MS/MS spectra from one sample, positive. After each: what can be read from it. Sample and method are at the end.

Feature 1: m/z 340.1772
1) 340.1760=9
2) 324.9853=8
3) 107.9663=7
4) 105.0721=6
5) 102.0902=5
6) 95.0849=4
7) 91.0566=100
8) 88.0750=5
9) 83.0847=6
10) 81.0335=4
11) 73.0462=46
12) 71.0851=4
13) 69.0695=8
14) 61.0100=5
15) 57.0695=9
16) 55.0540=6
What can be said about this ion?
Likely metal adduct ion. Estimated probability 0.83. RT 706 s.

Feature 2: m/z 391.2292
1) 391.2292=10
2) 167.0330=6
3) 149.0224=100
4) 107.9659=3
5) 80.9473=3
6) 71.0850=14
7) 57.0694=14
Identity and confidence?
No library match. Candidate ion formulas, none certain: C17H36NaO8+ (score 0.24, explains 78%); C23H35O3S+ (score 0.09, explains 76%). Small ions: 71.0850 C5H11+, 57.0694 C4H9+. RT 714 s.

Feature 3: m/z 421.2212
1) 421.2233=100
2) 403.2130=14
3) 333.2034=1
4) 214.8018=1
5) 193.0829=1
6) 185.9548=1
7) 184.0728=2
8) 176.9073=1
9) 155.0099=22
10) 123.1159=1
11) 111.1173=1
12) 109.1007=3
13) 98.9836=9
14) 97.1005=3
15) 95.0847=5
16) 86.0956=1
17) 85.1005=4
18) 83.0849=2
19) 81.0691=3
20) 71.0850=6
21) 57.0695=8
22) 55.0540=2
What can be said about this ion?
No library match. No formula scored well. Small ions: 123.1159 C9H15+, 109.1007 C8H13+, 97.1005 C7H13+, 95.0847 C7H11+, 85.1005 C6H13+, 83.0849 C6H11+, 81.0691 C6H9+, 71.0850 C5H11+, 57.0695 C4H9+, 55.0540 C4H7+. RT 743 s.

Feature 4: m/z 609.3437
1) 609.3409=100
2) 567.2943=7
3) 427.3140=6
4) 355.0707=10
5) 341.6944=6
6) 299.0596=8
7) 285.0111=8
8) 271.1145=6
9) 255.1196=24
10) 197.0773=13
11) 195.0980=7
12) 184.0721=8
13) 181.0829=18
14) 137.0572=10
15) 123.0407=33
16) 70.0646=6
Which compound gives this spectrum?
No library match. No formula scored well. Precursor loses C3H6 to 567.2943. Small ions: 70.0646 C4H8N+. RT 743 s.

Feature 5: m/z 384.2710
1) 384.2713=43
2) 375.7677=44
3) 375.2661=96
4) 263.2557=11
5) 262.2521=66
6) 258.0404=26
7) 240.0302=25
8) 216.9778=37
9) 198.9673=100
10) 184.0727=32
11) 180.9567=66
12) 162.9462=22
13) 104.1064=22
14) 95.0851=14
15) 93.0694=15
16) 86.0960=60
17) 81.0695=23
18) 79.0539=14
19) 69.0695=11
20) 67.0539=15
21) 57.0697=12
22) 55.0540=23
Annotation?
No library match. No formula scored well. Small ions: 104.1064 C5H14NO+, 95.0851 C7H11+, 93.0694 C7H9+, 86.0960 C5H12N+, 81.0695 C6H9+, 79.0539 C6H7+, 69.0695 C5H9+, 67.0539 C5H7+, 57.0697 C4H9+, 55.0540 C4H7+. RT 745 s.

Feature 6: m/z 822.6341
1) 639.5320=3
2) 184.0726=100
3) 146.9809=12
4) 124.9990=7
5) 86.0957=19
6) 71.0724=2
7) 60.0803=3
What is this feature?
Probably PC O-40:5, C48H88NO7P, as [M+H]+. Estimated probability 0.89. RT 748 s.
Fragment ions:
86.0957 = C5H12N+
124.9990 = C2H6O4P+
184.0726 = C5H15NO4P+

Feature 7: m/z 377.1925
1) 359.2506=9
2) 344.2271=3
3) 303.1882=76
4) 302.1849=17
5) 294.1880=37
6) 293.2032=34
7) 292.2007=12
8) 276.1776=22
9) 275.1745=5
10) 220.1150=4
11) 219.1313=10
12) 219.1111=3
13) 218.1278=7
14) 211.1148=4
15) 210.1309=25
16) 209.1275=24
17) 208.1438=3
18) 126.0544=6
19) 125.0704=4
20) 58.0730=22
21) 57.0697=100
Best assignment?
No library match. No formula scored well. Small ions: 126.0544 C6H8NO2+, 57.0697 C4H9+. RT 754 s.

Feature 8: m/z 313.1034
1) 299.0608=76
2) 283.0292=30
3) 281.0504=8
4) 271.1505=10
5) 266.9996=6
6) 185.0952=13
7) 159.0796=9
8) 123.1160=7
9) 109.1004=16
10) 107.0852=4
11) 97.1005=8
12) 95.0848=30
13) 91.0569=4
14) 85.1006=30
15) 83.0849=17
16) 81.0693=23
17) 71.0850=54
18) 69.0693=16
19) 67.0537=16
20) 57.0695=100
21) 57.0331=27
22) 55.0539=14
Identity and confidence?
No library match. No formula scored well. Small ions: 123.1160 C9H15+, 109.1004 C8H13+, 97.1005 C7H13+, 95.0848 C7H11+, 85.1006 C6H13+, 83.0849 C6H11+, 81.0693 C6H9+, 71.0850 C5H11+, 69.0693 C5H9+, 67.0537 C5H7+, 57.0695 C4H9+, 57.0331 C3H5O+, 55.0539 C4H7+. RT 755 s.

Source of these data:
Acquired on: Orbitrap Fusion Lumos
Study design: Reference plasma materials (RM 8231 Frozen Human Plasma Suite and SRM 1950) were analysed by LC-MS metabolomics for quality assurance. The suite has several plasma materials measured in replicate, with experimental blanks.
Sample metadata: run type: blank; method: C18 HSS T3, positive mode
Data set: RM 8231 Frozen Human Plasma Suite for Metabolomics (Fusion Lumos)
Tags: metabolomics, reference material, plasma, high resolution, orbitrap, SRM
